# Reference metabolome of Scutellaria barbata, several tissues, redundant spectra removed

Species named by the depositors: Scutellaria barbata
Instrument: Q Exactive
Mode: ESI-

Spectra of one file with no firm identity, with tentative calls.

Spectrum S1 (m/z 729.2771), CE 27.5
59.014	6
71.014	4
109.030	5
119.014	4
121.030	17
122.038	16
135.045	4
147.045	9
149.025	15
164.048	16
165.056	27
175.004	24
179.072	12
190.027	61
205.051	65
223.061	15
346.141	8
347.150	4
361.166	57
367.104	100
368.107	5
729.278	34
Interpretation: Ranked ion formulas (unconfirmed): C37H45O15-, score 0.76; C38H41N4O11-, score 0.15. Top candidate: [M-H]- of C37H46O15. If C37H45O15-: assigned ions: 367.104 C17H19O9-, 361.166 C20H25O6-, 347.150 C19H23O6-, 223.061 C11H11O5-, 205.051 C11H9O4-, 179.072 C10H11O3-, 165.056 C9H9O3-, 149.025 C8H5O3-, 147.045 C9H7O2-, 121.030 C7H5O2-, 109.030 C6H5O2-, 59.014 C2H3O2-. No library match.

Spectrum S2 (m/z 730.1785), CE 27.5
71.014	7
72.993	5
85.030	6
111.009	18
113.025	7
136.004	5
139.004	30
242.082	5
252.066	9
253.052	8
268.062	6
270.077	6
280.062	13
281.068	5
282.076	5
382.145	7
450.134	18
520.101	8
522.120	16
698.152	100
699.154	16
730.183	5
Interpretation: Losses from the precursor: CH4O to 698.152. Low-mass fragments fit 113.025 C5H5O3-, 111.009 C5H3O3-, 85.030 C4H5O2-, 71.014 C3H3O2-. No formula scored well. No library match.

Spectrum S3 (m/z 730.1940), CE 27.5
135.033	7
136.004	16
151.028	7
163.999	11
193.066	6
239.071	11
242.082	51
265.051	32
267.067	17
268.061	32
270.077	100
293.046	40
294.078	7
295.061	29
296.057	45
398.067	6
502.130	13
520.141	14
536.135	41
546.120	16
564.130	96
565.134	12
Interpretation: Ranked ion formulas (unconfirmed): C41H32NO12-, score 0.25. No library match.
